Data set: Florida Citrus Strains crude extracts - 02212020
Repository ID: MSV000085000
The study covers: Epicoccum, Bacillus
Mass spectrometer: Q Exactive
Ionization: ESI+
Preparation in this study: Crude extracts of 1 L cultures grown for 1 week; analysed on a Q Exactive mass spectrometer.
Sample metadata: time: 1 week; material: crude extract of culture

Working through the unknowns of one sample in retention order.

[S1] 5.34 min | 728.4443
259.2277 100 [C15H31O3+]; 241.2170 44 [C15H29O2+]; 276.2542 37 [C15H34NO3+]; 223.2065 22 [C15H27O+]; 339.1848 20 [C21H25NO3+•]; 205.1958 15 [C15H25+]; 356.2113 9; 109.1020 8 [C8H13+]; 95.0864 8 [C7H11+]; 135.1174 5 [C10H15+]; 123.1175 5 [C9H15+]; 81.0708 4 [C6H9+]; 149.1330 4 [C11H17+]; 121.1019 3
Ion formula probably C34H66NO15+. This scan alone may not settle the call. Confidence 0.71.

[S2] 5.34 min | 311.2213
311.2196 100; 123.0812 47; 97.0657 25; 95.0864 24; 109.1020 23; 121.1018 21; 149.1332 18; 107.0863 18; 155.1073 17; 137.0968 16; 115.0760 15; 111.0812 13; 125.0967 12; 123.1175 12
Low-mass fragments fit 155.1073 C9H15O2+, 149.1332 C11H17+, 137.0968 C9H13O+, 125.0967 C8H13O+, 123.1175 C9H15+, 123.0812 C8H11O+, 121.1018 C9H13+, 115.0760 C6H11O2+, 111.0812 C7H11O+, 109.1020 C8H13+, 107.0863 C8H11+, 97.0657 C6H9O+, 95.0864 C7H11+. No formula scored well. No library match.

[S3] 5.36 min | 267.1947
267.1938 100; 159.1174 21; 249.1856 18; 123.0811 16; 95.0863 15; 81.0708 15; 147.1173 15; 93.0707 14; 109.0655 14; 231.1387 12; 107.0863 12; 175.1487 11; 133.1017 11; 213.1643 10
Low-mass fragments fit 147.1173 C11H15+, 133.1017 C10H13+, 123.0811 C8H11O+, 109.0655 C7H9O+, 107.0863 C8H11+, 95.0863 C7H11+, 93.0707 C7H9+, 81.0708 C6H9+. No formula scored well. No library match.

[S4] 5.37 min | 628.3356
196.1704 100 [C12H22NO+]; 628.3364 89 [precursor]; 116.0713 68 [C5H10NO2+]; 86.0973 64 [C5H12N+]; 224.1653 56 [C13H22NO2+]; 237.1834 53; 290.1145 42 [C14H16N3O4+]; 158.0607 33 [C10H8NO+]; 219.0772 33 [C11H11N2O3+]; 111.0812 21 [C7H11O+]; 175.0873 20 [C10H11N2O+]; 317.1403 19; 246.1247 18 [C13H16N3O2+]; 146.0607 16 [C9H8NO+]
Likely formula C32H45N5O8 ([M+H]+, ion C32H46N5O8+). This scan alone may not settle the call. Confidence 0.87.

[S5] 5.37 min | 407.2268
177.0890 100 [C7H9N6+]; 207.0997 83 [C8H11N6O+]; 283.1522 33 [C10H23N2O7+ (loss of C5H8N4)]; 163.0733 29 [C6H7N6+]; 269.1365 13 [C9H21N2O7+ (loss of C6H10N4)]; 253.1416 12 [C9H21N2O6+ (loss of C6H10N4O)]; 239.1258 11 [C8H19N2O6+ (loss of C7H12N4O)]; 301.1627 6 [C11H21N6O4+ (loss of C4H10O3)]
Likely formula C15H30N6O7 ([M+H]+, ion C15H31N6O7+). Confidence 0.75.
Candidates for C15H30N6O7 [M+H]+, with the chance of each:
- COCOCN(COC)c1nc(N(CO)COC)nc(N(COC)COC)n1, p=0.49
- none of these, p=0.51

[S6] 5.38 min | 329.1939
177.0890 100 [C7H9N6+ (loss of C6H16O4)]; 193.1204 62 [C8H13N6+ (loss of C5H12O4)]; 329.1930 39 [precursor]; 223.1310 38 [C9H15N6O+ (loss of C4H10O3)]; 191.1047 34; 253.1416 31 [C10H17N6O2+ (loss of C3H8O2)]; 221.1154 16; 109.1019 11 [C8H13+]; 123.0812 10 [C8H11O+]; 95.0863 9 [C7H11+]; 149.1331 8; 97.0657 7 [C6H9O+]; 123.1175 7 [C9H15+]; 107.0863 7 [C8H11+]
Ion formula probably C13H25N6O4+. This spectrum alone may not be enough to confirm it. Confidence 0.59.
Candidates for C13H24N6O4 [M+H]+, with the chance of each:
- H-Gly-Pro-Arg-OH, NCC(=O)N1CCCC1C(=O)NC(CCCN=C(N)N)C(=O)O, p=0.35
- none of these, p=0.65

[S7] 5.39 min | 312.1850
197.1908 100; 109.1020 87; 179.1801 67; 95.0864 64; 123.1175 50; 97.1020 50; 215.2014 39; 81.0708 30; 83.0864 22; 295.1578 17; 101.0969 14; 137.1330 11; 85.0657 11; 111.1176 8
Losses from the precursor: NH3 to 295.1578. Low-mass fragments fit 137.1330 C10H17+, 123.1175 C9H15+, 111.1176 C8H15+, 109.1020 C8H13+, 101.0969 C6H13O+, 97.1020 C7H13+, 95.0864 C7H11+, 85.0657 C5H9O+, 83.0864 C6H11+, 81.0708 C6H9+. Formula candidates: C13H30NO5S+, score 0.33; C16H27ClN3O+, score 0.08. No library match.

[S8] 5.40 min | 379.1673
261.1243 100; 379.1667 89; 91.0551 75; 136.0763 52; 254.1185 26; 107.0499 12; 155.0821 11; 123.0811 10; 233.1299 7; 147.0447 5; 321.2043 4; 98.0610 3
Low-mass fragments fit 155.0821 C7H11N2O2+, 136.0763 C8H10NO+, 123.0811 C8H11O+, 107.0499 C7H7O+, 91.0551 C7H7+. Often a marker: 136.0763 (tyrosine immonium), 91.0551 (benzyl or tropylium); isomers are possible. Formula candidates: C22H23N2O4+, score 0.44. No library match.

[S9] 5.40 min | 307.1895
289.1784 100 [C16H26NaO3+ (loss of H2O)]; 307.1891 73 [precursor]; 193.0844 37 [C9H14NaO3+ (loss of C7H14O)]; 123.0423 16 [C5H8NaO2+ (loss of C11H20O2)]; 207.1000 10 [C10H16NaO3+ (loss of C6H12O)]; 123.0811 8 [C8H11O+ (loss of C8H17NaO3)]; 261.1612 7; 121.1018 4 [C9H13+ (loss of C7H15NaO4)]; 111.0448 4; 249.1481 4; 162.1284 4; 165.0529 3; 83.0864 3; 235.0951 3
Ion formula probably C16H28NaO4+. Confidence 0.80.

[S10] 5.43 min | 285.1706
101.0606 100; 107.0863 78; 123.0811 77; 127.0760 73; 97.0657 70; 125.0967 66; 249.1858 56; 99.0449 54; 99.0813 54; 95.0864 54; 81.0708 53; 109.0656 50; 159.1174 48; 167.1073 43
Formula candidates: C15H25O5+, score 0.74. If right, neutral C15H24O5, [M+H]+. Assuming C15H25O5+: assigned ions: 167.1073 C10H15O2+, 159.1174 C12H15+, 127.0760 C7H11O2+, 125.0967 C8H13O+, 123.0811 C8H11O+, 109.0656 C7H9O+, 107.0863 C8H11+, 101.0606 C5H9O2+, 99.0813 C6H11O+, 99.0449 C5H7O2+, 97.0657 C6H9O+, 95.0864 C7H11+, 81.0708 C6H9+. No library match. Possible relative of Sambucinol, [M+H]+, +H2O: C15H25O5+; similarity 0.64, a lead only.

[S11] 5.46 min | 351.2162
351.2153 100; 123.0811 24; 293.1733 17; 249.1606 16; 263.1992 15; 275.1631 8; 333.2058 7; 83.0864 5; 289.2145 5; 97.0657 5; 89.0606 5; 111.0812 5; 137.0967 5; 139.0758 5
Losses from the precursor: H2O to 333.2058. Low-mass fragments fit 137.0967 C9H13O+, 123.0811 C8H11O+, 111.0812 C7H11O+, 97.0657 C6H9O+, 89.0606 C4H9O2+, 83.0864 C6H11+. Often a marker: 89.0606 (polyethylene glycol unit); isomers are possible. No formula scored well. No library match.

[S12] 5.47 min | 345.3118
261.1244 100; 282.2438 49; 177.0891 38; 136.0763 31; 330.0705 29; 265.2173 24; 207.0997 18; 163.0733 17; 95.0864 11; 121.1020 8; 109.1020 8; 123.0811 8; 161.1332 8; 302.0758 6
Low-mass fragments fit 136.0763 C8H10NO+, 123.0811 C8H11O+, 121.1020 C9H13+, 109.1020 C8H13+, 95.0864 C7H11+. Often a marker: 136.0763 (tyrosine immonium); isomers are possible. No formula scored well. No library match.

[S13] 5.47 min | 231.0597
144.0450 100 [C9H6NO+ (loss of C3H5NS)]; 88.0224 17 [C3H6NS+ (loss of C9H5NO)]; 231.0595 10 [precursor]
Tentatively 3-(4,5-dihydro-1,3-thiazole-2-carbonyl)-1H-indole, O=C(C1=NCCS1)c1c[nH]c2ccccc12 (C12H10N2OS, [M+H]+). Confidence 0.56.
Candidates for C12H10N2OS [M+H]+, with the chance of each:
- 3-(4,5-dihydro-1,3-thiazole-2-carbonyl)-1H-indole, O=C(C1=NCCS1)c1c[nH]c2ccccc12, p=0.56
- none of these, p=0.44

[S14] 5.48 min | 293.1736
293.1734 100 [precursor]; 205.1572 43 [C12H22NaO+ (loss of C3H4O3)]; 275.1628 28 [C15H24NaO3+ (loss of H2O)]; 231.1728 14 [C14H24NaO+ (loss of CH2O3)]; 123.0811 8 [C8H11O+ (loss of C7H15NaO3)]; 247.1678 7 [C14H24NaO2+ (loss of CH2O2)]; 111.0060 4 [C3H4NaO3+ (loss of C12H22O)]; 248.1079 4; 234.0925 3; 165.0900 2; 91.0551 2; 95.0863 2; 121.1020 2; 120.0816 1
Likely formula C15H26O4 ([M+Na]+, ion C15H26NaO4+). Another ion of the same compound would help confirm this. Confidence 0.82.

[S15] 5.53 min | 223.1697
177.0890 100; 147.1174 75 [C11H15+ (loss of C3H8O2)]; 223.1696 56 [precursor]; 187.1489 42 [C14H19+ (loss of 2 H2O)]; 107.0863 36 [C8H11+ (loss of C6H12O2)]; 95.0864 33 [C7H11+ (loss of C7H12O2)]; 109.1020 30 [C8H13+ (loss of C6H10O2)]; 123.0811 29 [C8H11O+ (loss of C6H12O)]; 121.1018 24 [C9H13+ (loss of C5H10O2)]; 165.1281 24 [C11H17O+ (loss of C3H6O)]; 119.0862 24 [C9H11+ (loss of C5H12O2)]; 145.1018 23 [C11H13+ (loss of C3H10O2)]; 111.0812 21 [C7H11O+ (loss of C7H12O)]; 81.0708 21 [C6H9+ (loss of C8H14O2)]
Ion formula C14H23O2+; adduct and structure open. Confidence 1.00.

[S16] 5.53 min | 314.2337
279.1601 100; 297.1708 80; 239.1286 69; 261.1495 49; 221.1543 47 [C14H21O2+ (loss of C3H11NO2)]; 179.1073 42; 123.0811 41 [C8H11O+ (loss of C9H21NO3)]; 279.1960 40 [C17H27O3+ (loss of H2O + NH3)]; 251.1651 40 [C15H23O3+ (loss of C2H9NO)]; 137.0966 39 [C9H13O+ (loss of C8H19NO3)]; 109.1020 38 [C8H13+]; 100.0765 37; 113.0605 37 [C6H9O2+]; 121.1018 32 [C9H13+ (loss of C8H19NO4)]
Ion formula probably C17H32NO4+. Confidence 0.57.

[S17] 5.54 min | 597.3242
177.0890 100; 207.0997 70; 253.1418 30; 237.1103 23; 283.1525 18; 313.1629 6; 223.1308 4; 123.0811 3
No formula scored well. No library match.

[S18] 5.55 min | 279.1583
279.1575 100 [precursor]; 123.0423 45 [C5H8NaO2+ (loss of C9H16O2)]; 165.0893 44 [C8H14NaO2+ (loss of C6H10O2)]; 238.0870 17; 123.0811 15 [C8H11O+ (loss of C6H13NaO3)]; 147.0923 13; 179.1054 10 [C9H16NaO2+ (loss of C5H8O2)]; 121.1019 8 [C9H13+ (loss of C5H11NaO4)]; 109.1019 8 [C8H13+ (loss of C6H11NaO4)]; 107.0863 7 [C8H11+ (loss of C6H13NaO4)]; 95.0864 6 [C7H11+ (loss of C7H13NaO4)]; 203.1438 6 [C14H19O+ (loss of H5NaO3)]; 261.1497 6; 165.0532 6 [C7H10NaO3+ (loss of C7H14O)]
Ion formula probably C14H24NaO4+. Another ion of the same compound would help confirm this. Confidence 0.89.

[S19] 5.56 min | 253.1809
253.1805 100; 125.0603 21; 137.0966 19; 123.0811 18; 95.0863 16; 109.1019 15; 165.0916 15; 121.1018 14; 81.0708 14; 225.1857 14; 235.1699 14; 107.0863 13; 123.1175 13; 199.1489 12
Losses from the precursor: H2O to 235.1699, CO to 225.1857, 3 H2O to 199.1489. Low-mass fragments fit 137.0966 C9H13O+, 125.0603 C7H9O2+, 123.1175 C9H15+, 123.0811 C8H11O+, 121.1018 C9H13+, 109.1019 C8H13+, 107.0863 C8H11+, 95.0863 C7H11+, 81.0708 C6H9+. No formula scored well. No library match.

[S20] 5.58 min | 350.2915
209.1909 100; 315.2541 92 [C18H35O4+ (loss of H2O + NH3)]; 191.1802 58 [C14H23+ (loss of C4H17NO5)]; 95.0864 53 [C7H11+]; 109.1019 42 [C8H13+]; 81.0708 35 [C6H9+]; 89.0606 35; 107.0711 34 [C4H11O3+]; 135.1174 30 [C10H15+]; 121.1019 26 [C9H13+]; 297.2433 23 [C18H33O3+ (loss of 2 H2O + NH3)]; 99.0813 20 [C6H11O+]; 107.0863 19 [C8H11+]; 123.1174 18 [C9H15+]
Ion formula probably C18H40NO5+. Confidence 0.65.

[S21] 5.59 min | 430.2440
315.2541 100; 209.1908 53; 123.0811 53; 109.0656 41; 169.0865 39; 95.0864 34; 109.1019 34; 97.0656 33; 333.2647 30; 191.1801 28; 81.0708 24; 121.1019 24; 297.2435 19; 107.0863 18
Low-mass fragments fit 123.0811 C8H11O+, 121.1019 C9H13+, 109.1019 C8H13+, 109.0656 C7H9O+, 107.0863 C8H11+, 97.0656 C6H9O+, 95.0864 C7H11+, 81.0708 C6H9+. Formula candidates: C21H36NO8+, score 0.23. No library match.

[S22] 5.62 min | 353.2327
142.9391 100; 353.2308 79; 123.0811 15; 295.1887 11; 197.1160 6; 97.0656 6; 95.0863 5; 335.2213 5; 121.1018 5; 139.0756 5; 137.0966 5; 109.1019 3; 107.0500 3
Low-mass fragments fit 123.0811 C8H11O+, 121.1018 C9H13+, 97.0656 C6H9O+, 95.0863 C7H11+. No formula scored well. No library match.

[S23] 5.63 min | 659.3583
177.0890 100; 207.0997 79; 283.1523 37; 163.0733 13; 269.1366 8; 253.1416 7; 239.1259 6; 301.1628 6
Formula candidates: C38H52NaO8+, score 0.39. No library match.

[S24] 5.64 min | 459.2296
230.1184 100 [C14H16NO2+]; 212.1079 41 [C14H14NO+]; 123.0812 7 [C8H11O+]; 212.2015 4; 97.0641 4
Ion formula probably C28H31N2O4+. Confidence 0.58.

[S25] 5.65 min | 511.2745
177.0891 100 [C7H9N6+]; 207.0998 75 [C8H11N6O+]; 283.1524 43 [C10H23N2O7+]; 267.1211 20; 253.1417 15 [C10H17N6O2+]; 301.1629 10; 377.2160 8 [C14H29N6O6+ (loss of C5H10O4)]; 329.1941 6; 237.1108 5 [C9H13N6O2+]; 359.2050 5; 123.0812 5 [C8H11O+]; 297.1312 4 [C10H21N2O8+]; 269.1366 4
Tentatively COCOCOCN(COC)c1nc(N(COC)COC)nc(N(COC)COCOCOC)n1 (C19H38N6O10, [M+H]+). Confidence 0.69.
Candidates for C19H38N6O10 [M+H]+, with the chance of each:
- COCOCOCN(COC)c1nc(N(COC)COC)nc(N(COC)COCOCOC)n1, p=0.69
- none of these, p=0.31

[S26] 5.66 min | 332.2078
304.1091 100; 97.0656 71 [C6H9O+]; 95.0864 50 [C7H11+]; 123.0811 30 [C8H11O+]; 101.0605 28 [C5H9O2+]; 109.1019 24 [C8H13+]; 99.0449 15 [C5H7O2+]; 137.0966 13 [C9H13O+ (loss of C7H17NO5)]; 121.1019 12 [C9H13+]; 115.0761 8 [C6H11O2+]; 286.0981 8; 99.0813 7 [C6H11O+]; 111.0812 6 [C7H11O+]; 314.0936 5
Likely formula C16H26O6 ([M+NH4]+, ion C16H30NO6+). Confidence 0.89.

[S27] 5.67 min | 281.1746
263.2014 100; 95.0863 86 [C7H11+ (loss of C9H14O4)]; 121.1018 85 [C9H13+ (loss of C7H12O4)]; 107.0863 77 [C8H11+ (loss of C8H14O4)]; 173.1331 67 [C13H17+ (loss of C3H8O4)]; 81.0708 50 [C6H9+]; 93.0707 49 [C7H9+ (loss of C9H16O4)]; 123.0811 48 [C8H11O+ (loss of C8H14O3)]; 109.1019 47 [C8H13+ (loss of C8H12O4)]; 147.1173 44 [C11H15+ (loss of C5H10O4)]; 161.1331 43 [C12H17+ (loss of C4H8O4)]; 91.0551 40 [C7H7+ (loss of C9H18O4)]; 119.0862 39 [C9H11+ (loss of C7H14O4)]; 207.1367 38
Ion formula probably C16H25O4+. Confidence 0.78.

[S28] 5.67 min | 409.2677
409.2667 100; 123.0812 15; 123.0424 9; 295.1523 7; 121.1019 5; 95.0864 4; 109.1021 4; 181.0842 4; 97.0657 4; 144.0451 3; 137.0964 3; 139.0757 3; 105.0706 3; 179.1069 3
Low-mass fragments fit 123.0812 C8H11O+, 121.1019 C9H13+, 109.1021 C8H13+, 105.0706 C8H9+, 97.0657 C6H9O+, 95.0864 C7H11+. No formula scored well. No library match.

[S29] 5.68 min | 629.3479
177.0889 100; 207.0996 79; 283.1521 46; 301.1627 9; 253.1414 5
Formula candidates: C37H50NaO7+, score 0.10. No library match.
